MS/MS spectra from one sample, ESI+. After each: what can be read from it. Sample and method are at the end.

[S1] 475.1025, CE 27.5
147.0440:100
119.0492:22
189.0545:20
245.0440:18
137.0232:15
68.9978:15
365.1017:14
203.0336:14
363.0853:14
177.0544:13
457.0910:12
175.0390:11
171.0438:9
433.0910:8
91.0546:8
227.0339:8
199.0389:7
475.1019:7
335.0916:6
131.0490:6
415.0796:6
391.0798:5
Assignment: [M+H]+ of C26H18O9; a weak lead is O=c1cc(O)cc(C2c3c(cc(C=Cc4ccc(O)cc4)oc3=O)OC2c2ccc(O)c(O)c2)o1 or something close to it. Estimated probability 0.51.
Peak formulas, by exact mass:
m/z 475.1019 C26H19O9+ (precursor)
m/z 457.0910 C26H17O8+ loss of H2O
m/z 433.0910 C24H17O8+ loss of C2H2O
m/z 335.0916 C20H15O5+ loss of C6H4O4
m/z 245.0440 C13H9O5+
m/z 227.0339 C13H7O4+
m/z 203.0336 C11H7O4+
m/z 199.0389 C12H7O3+
m/z 189.0545 C11H9O3+
m/z 177.0544 C10H9O3+
m/z 175.0390 C10H7O3+
m/z 171.0438 C11H7O2+
m/z 147.0440 C9H7O2+
m/z 137.0232 C7H5O3+
m/z 131.0490 C9H7O+
m/z 119.0492 C8H7O+
m/z 91.0546 C7H7+
m/z 68.9978 C3HO2+
Ranked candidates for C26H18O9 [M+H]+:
O=c1cc(O)cc(C2c3c(cc(C=Cc4ccc(O)cc4)oc3=O)OC2c2ccc(O)c(O)c2)o1 (39%)
none of these (61%)

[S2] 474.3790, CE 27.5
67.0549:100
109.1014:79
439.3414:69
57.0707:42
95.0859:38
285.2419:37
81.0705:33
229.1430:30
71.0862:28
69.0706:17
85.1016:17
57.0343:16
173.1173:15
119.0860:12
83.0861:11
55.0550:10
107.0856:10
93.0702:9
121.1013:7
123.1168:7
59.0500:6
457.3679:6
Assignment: Best ion formula, uncertain: C26H52NO6+.
Peak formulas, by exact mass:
m/z 439.3414 C26H47O5+ loss of H2O + NH3
m/z 285.2419 C17H33O3+ loss of C9H19NO3
m/z 229.1430 C12H21O4+
m/z 173.1173 C9H17O3+
m/z 123.1168 C9H15+
m/z 121.1013 C9H13+
m/z 119.0860 C9H11+
m/z 109.1014 C8H13+
m/z 107.0856 C8H11+
m/z 95.0859 C7H11+
m/z 93.0702 C7H9+
m/z 85.1016 C6H13+
m/z 83.0861 C6H11+
m/z 81.0705 C6H9+
m/z 71.0862 C5H11+
m/z 69.0706 C5H9+
m/z 67.0549 C5H7+
m/z 59.0500 C3H7O+
m/z 57.0707 C4H9+
m/z 57.0343 C3H5O+
m/z 55.0550 C4H7+

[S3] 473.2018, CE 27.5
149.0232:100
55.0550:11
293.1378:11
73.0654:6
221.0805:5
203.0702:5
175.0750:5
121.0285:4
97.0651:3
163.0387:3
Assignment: Likely formula C22H32O11 ([M+H]+, ion C22H33O11+). Estimated probability 0.86.
Peak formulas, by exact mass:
m/z 293.1378 C16H21O5+ loss of C6H12O6
m/z 221.0805 C12H13O4+
m/z 203.0702 C12H11O3+
m/z 175.0750 C11H11O2+
m/z 149.0232 C8H5O3+
m/z 73.0654 C4H9O+
m/z 55.0550 C4H7+

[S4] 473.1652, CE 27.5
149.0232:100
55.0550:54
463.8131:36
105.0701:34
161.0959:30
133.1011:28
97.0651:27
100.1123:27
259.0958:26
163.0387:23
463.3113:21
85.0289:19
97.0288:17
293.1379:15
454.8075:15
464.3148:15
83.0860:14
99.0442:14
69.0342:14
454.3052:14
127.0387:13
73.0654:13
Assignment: Best ion formula, uncertain: C21H29O12+. Estimated probability 0.88.
Peak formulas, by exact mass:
m/z 293.1379 C16H21O5+ loss of C5H8O7
m/z 259.0958 C15H15O4+
m/z 163.0387 C9H7O3+
m/z 161.0959 C11H13O+
m/z 149.0232 C8H5O3+
m/z 133.1011 C10H13+
m/z 127.0387 C6H7O3+
m/z 105.0701 C8H9+
m/z 99.0442 C5H7O2+
m/z 97.0651 C6H9O+
m/z 97.0288 C5H5O2+
m/z 85.0289 C4H5O2+
m/z 83.0860 C6H11+
m/z 73.0654 C4H9O+
m/z 69.0342 C4H5O+
m/z 55.0550 C4H7+

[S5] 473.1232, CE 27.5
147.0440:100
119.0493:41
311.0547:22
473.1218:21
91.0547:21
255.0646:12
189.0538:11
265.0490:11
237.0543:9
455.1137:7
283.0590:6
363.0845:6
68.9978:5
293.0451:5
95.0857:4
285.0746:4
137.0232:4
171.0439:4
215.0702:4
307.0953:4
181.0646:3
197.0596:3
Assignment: Best ion formula, uncertain: C27H21O8+. Estimated probability 0.84.
Peak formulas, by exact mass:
m/z 473.1218 C27H21O8+ (precursor)
m/z 455.1137 C27H19O7+ loss of H2O
m/z 311.0547 C17H11O6+ loss of C10H10O2
m/z 293.0451 C17H9O5+ loss of C10H12O3
m/z 265.0490 C16H9O4+
m/z 255.0646 C15H11O4+
m/z 237.0543 C15H9O3+
m/z 189.0538 C11H9O3+
m/z 147.0440 C9H7O2+
m/z 119.0493 C8H7O+
m/z 95.0857 C7H11+
m/z 91.0547 C7H7+
m/z 68.9978 C3HO2+

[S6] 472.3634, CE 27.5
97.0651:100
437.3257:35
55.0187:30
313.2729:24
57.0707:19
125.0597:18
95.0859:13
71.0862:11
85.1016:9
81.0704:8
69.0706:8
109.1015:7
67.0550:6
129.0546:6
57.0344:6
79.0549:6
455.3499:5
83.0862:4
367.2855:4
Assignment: Best ion formula, uncertain: C26H50NO6+. Estimated probability 0.51.
Peak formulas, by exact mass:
m/z 437.3257 C26H45O5+ loss of H2O + NH3
m/z 367.2855 C22H39O4+ loss of C4H11NO2
m/z 313.2729 C19H37O3+ loss of C7H13NO3
m/z 129.0546 C6H9O3+
m/z 125.0597 C7H9O2+
m/z 109.1015 C8H13+
m/z 97.0651 C6H9O+
m/z 95.0859 C7H11+
m/z 85.1016 C6H13+
m/z 83.0862 C6H11+
m/z 81.0704 C6H9+
m/z 79.0549 C6H7+
m/z 71.0862 C5H11+
m/z 69.0706 C5H9+
m/z 67.0550 C5H7+
m/z 57.0707 C4H9+
m/z 57.0344 C3H5O+
m/z 55.0187 C3H3O+

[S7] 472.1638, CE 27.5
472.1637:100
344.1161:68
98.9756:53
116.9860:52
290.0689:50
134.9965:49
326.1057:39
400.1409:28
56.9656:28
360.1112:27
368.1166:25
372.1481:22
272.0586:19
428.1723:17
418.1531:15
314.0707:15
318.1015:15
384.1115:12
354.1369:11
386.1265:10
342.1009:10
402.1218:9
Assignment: Losses from the precursor: C6H10O4 to 326.1057.

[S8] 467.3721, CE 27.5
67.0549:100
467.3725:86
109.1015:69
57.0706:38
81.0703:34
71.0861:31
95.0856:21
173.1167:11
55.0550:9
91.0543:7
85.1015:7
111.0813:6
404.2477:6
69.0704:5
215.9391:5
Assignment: Best ion formula, uncertain: C28H51O5+. Estimated probability 0.81.
Peak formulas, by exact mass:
m/z 467.3725 C28H51O5+ (precursor)
m/z 173.1167 C9H17O3+
m/z 111.0813 C7H11O+
m/z 109.1015 C8H13+
m/z 95.0856 C7H11+
m/z 91.0543 C7H7+
m/z 85.1015 C6H13+
m/z 81.0703 C6H9+
m/z 71.0861 C5H11+
m/z 69.0704 C5H9+
m/z 67.0549 C5H7+
m/z 57.0706 C4H9+
m/z 55.0550 C4H7+

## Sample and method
Study organism: Alsophila spinulosa
Instrument: Q Exactive
Study: Reference metabolome of Alsophila spinulosa, several tissues, redundant spectra removed
